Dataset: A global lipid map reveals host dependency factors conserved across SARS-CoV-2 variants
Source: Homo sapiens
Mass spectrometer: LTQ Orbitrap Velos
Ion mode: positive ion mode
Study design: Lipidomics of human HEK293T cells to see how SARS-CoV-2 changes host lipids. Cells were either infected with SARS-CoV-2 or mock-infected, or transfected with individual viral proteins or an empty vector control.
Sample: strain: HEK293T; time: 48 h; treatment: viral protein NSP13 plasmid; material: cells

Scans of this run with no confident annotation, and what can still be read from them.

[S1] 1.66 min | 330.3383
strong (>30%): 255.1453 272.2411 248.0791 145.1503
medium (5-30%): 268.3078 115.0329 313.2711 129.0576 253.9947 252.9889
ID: Best ion formula, uncertain: C20H44NO2+. A better scan would help confirm this. Some main peaks are unassigned, so the spectrum may be mixed.

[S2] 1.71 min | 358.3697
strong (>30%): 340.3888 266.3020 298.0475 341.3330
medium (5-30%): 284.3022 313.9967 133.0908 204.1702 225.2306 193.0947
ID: Best ion formula, uncertain: C22H48NO2+. A better scan would help confirm this. Some main peaks are unassigned, so the spectrum may be mixed.

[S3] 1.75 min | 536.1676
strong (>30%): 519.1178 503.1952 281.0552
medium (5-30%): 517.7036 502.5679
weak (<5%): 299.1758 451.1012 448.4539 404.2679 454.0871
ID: Likely siloxane background ion. A better scan would help confirm this. Estimated probability 0.93.

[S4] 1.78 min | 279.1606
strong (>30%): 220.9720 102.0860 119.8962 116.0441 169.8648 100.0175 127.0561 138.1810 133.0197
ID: Best ion formula, uncertain: C16H23O4+. A better scan would help confirm this.

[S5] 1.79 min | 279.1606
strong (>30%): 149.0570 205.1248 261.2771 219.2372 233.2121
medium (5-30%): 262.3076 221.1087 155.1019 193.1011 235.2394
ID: Best ion formula, uncertain: C16H23O4+. A better scan would help confirm this. Some main peaks are unassigned, so the spectrum may be mixed.

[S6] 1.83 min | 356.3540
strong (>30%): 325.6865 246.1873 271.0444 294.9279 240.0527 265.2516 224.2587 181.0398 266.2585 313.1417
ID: Best ion formula, uncertain: C22H46NO2+. Some main peaks are unassigned, so the spectrum may be mixed.

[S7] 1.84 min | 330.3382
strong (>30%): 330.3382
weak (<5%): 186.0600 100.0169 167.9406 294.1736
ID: Best ion formula, uncertain: C20H44NO2+.

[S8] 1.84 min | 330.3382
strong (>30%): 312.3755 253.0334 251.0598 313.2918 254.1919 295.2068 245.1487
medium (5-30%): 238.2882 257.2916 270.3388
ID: Best ion formula, uncertain: C20H44NO2+. Some main peaks are unassigned, so the spectrum may be mixed.

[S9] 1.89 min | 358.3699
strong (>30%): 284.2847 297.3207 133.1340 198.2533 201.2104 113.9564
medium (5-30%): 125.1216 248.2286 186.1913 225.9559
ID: Best ion formula, uncertain: C22H48NO2+. Some main peaks are unassigned, so the spectrum may be mixed.

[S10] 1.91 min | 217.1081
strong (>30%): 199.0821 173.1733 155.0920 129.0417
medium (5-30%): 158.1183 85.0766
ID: Small ions: 85.0766 C4H9N2+.

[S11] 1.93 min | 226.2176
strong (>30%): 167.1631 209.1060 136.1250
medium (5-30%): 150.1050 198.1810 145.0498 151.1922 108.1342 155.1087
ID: Best ion formula, uncertain: C14H28NO+. A better scan would help confirm this. Some main peaks are unassigned, so the spectrum may be mixed.

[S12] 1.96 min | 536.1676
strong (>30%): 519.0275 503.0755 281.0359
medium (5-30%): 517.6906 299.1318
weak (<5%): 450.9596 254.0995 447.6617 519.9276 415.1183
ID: Likely siloxane background ion. A better scan would help confirm this. Estimated probability 0.93.

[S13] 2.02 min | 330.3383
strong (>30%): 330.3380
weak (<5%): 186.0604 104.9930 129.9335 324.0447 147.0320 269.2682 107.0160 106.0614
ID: Best ion formula, uncertain: C20H44NO2+.

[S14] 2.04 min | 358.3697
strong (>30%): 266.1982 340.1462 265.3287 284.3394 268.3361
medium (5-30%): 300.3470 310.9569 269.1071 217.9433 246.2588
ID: Best ion formula, uncertain: C22H48NO2+. Some main peaks are unassigned, so the spectrum may be mixed.

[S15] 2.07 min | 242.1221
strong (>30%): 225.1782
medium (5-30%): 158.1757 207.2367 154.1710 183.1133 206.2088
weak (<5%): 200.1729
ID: Best ion formula, uncertain: C12H20NO2S+. A better scan would help confirm this. Some main peaks are unassigned, so the spectrum may be mixed.

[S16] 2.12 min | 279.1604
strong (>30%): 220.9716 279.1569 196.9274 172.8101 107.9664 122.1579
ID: Best ion formula, uncertain: C16H23O4+. A better scan would help confirm this.

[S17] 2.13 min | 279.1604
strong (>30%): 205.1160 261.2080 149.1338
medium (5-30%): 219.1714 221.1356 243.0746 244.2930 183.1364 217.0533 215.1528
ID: Best ion formula, uncertain: C16H23O4+. A better scan would help confirm this. Some main peaks are unassigned, so the spectrum may be mixed.

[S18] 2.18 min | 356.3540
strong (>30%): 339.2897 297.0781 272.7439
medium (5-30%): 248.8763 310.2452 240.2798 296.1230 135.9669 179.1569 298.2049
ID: Best ion formula, uncertain: C22H46NO2+. Some main peaks are unassigned, so the spectrum may be mixed.

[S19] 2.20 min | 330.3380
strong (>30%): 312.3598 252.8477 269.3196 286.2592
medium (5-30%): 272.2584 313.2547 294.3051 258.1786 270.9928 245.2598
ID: Composition C20H44NO2+; not identified further. Some main peaks are unassigned, so the spectrum may be mixed.

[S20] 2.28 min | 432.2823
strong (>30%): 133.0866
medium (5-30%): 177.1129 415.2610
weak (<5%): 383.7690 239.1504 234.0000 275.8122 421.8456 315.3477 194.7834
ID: Tentatively Nonaethylene glycol, OCCOCCOCCOCCOCCOCCOCCOCCOCCO or a related isomer (C18H38O10, [M+NH4]+). The call may need more than this one scan. Estimated probability 0.50.
Ranked candidates for C18H38O10 [M+NH4]+: Nonaethylene glycol, OCCOCCOCCOCCOCCOCCOCCOCCOCCO (0.48); other (0.52)
Peak assignments: 133.0866 C6H13O3+; 177.1129 C8H17O4+; 239.1504 C10H23O6+

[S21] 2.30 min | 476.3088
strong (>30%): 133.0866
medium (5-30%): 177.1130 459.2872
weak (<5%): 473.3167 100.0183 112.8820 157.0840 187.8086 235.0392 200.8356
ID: Likely decaethylene glycol, OCCOCCOCCOCCOCCOCCOCCOCCOCCOCCO (C20H42O11, [M+NH4]+). Likely class: Organooxygen compounds. Estimated probability 0.85.
Ranked candidates for C20H42O11 [M+NH4]+: decaethylene glycol, OCCOCCOCCOCCOCCOCCOCCOCCOCCOCCO (0.85); other (0.15)
Peak assignments: 133.0866 C6H13O3+ (piece *CCOCCOCCO); 177.1130 C8H17O4+ (piece *CCOCCOCCOCCO)

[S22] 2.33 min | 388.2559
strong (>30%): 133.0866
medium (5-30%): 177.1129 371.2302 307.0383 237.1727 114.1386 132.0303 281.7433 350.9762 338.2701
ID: Likely Octaethylene glycol, OCCOCCOCCOCCOCCOCCOCCOCCO (C16H34O9, [M+NH4]+). Estimated probability 0.88.
Ranked candidates for C16H34O9 [M+NH4]+: Octaethylene glycol, OCCOCCOCCOCCOCCOCCOCCOCCO (0.88); other (0.12)
Peak assignments: 133.0866 C6H13O3+ (piece *CCOCCOCCO); 177.1129 C8H17O4+ (piece *CCOCCOCCOCCO); 371.2302 C16H35O9+ (NH3 lost)

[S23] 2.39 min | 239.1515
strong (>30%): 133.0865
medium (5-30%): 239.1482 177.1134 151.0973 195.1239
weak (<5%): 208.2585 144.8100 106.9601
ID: Small ions: 151.0973 C6H15O4+, 133.0865 C6H13O3+. Often a marker: 133.0865 (polyethylene glycol unit); isomers are possible.

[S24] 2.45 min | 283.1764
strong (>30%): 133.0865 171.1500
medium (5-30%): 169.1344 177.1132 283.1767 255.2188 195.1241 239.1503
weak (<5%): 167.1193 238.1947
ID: Likely Hexaethylene glycol, OCCOCCOCCOCCOCCOCCO (C12H26O7, [M+H]+). Likely class: Organooxygen compounds. Estimated probability 0.87.
Ranked candidates for C12H26O7 [M+H]+: Hexaethylene glycol, OCCOCCOCCOCCOCCOCCO (0.87); other (0.13)
Peak assignments: 133.0865 C6H13O3+ (piece *CCOCCOCCO); 177.1132 C8H17O4+ (piece *CCOCCOCCOCCO); 195.1241 C8H19O5+ (piece *OCCOCCOCCOCCO); 239.1503 C10H23O6+ (C2H4O lost); 283.1767 C12H27O7+ (precursor)

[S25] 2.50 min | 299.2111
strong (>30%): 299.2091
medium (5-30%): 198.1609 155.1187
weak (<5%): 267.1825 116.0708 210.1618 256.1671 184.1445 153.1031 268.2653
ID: Small ions: 155.1187 C8H15N2O+, 153.1031 C8H13N2O+.

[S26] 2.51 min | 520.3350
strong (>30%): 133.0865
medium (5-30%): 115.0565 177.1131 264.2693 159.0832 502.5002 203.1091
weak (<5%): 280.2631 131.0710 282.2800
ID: Likely undecaethylene glycol, OCCOCCOCCOCCOCCOCCOCCOCCOCCOCCOCCO (C22H46O12, [M+NH4]+). Likely class: Organooxygen compounds. Estimated probability 0.79.
Ranked candidates for C22H46O12 [M+NH4]+: undecaethylene glycol, OCCOCCOCCOCCOCCOCCOCCOCCOCCOCCOCCO (0.79); other (0.21)
Peak assignments: 131.0710 C6H11O3+; 133.0865 C6H13O3+ (piece *CCOCCOCCO); 177.1131 C8H17O4+ (piece *CCOCCOCCOCCO); 264.2693 C18H34N+

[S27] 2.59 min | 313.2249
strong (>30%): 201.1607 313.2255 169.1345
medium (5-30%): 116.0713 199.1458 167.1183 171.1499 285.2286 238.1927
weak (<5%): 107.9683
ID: Formula candidates: C15H29N4O3+ (score 0.66, explains 74%). If right, neutral C15H28N4O3, [M+H]+. Under C15H29N4O3+: fragment formulas: 285.2286 C14H29N4O2+, 238.1927 C13H24N3O+, 201.1607 C10H21N2O2+, 199.1458 C10H19N2O2+, 171.1499 C9H19N2O+, 169.1345 C9H17N2O+, 167.1183 C9H15N2O+, 116.0713 C5H10NO2+.

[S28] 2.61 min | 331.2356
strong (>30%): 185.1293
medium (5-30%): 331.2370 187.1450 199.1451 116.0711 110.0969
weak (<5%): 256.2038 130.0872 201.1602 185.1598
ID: Formula candidates: C15H31N4O4+ (score 0.77, explains 91%). If right, neutral C15H30N4O4, [M+H]+. Under C15H31N4O4+: fragments: 256.2038 C13H26N3O2+, 199.1451 C10H19N2O2+, 187.1450 C9H19N2O2+, 185.1293 C9H17N2O2+, 116.0711 C5H10NO2+, 110.0969 C7H12N+.

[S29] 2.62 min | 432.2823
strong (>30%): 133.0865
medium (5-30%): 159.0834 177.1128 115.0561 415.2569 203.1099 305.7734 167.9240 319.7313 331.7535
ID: Likely Nonaethylene glycol, OCCOCCOCCOCCOCCOCCOCCOCCOCCO (C18H38O10, [M+NH4]+). Likely class: Organooxygen compounds. Estimated probability 0.78.
Ranked candidates for C18H38O10 [M+NH4]+: Nonaethylene glycol, OCCOCCOCCOCCOCCOCCOCCOCCOCCO (0.78); other (0.22)
Peak assignments: 133.0865 C6H13O3+ (piece *CCOCCOCCO); 177.1128 C8H17O4+ (piece *CCOCCOCCOCCO); 415.2569 C18H39O10+ (NH3 lost)

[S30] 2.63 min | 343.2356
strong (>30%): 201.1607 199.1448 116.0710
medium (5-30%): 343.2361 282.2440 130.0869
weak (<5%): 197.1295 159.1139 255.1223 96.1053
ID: Small ions: 130.0869 C6H12NO2+, 116.0710 C5H10NO2+. Formula candidates: C16H31N4O4+ (score 0.32, explains 75%).

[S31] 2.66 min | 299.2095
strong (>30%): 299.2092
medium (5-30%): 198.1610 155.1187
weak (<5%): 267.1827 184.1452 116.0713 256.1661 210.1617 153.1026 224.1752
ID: Small ions: 155.1187 C8H15N2O+, 116.0713 C5H10NO2+. Formula candidates: C14H27N4O3+ (score 0.15, explains 92%).

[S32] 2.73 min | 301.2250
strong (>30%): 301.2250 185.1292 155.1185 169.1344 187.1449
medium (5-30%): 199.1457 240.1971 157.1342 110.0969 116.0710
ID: Small ions: 169.1344 C9H17N2O+, 157.1342 C8H17N2O+, 155.1185 C8H15N2O+, 116.0710 C5H10NO2+, 110.0969 C7H12N+. Formula candidates: C14H29N4O3+ (score 0.45, explains 76%).

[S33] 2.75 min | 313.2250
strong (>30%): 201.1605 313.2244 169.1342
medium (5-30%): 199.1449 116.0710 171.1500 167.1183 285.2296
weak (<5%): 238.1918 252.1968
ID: Formula candidates: C15H29N4O3+ (score 0.61, explains 95%). If right, neutral C15H28N4O3, [M+H]+. Under C15H29N4O3+: fragments: 285.2296 C14H29N4O2+, 238.1918 C13H24N3O+, 201.1605 C10H21N2O2+, 199.1449 C10H19N2O2+, 171.1500 C9H19N2O+, 169.1342 C9H17N2O+, 167.1183 C9H15N2O+, 116.0710 C5H10NO2+.

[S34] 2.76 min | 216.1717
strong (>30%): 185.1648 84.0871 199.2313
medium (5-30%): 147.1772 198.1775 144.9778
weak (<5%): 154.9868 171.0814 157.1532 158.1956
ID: Composition C10H22N3O2+; not identified further. A better scan would help confirm this. Some main peaks are unassigned, so the spectrum may be mixed.
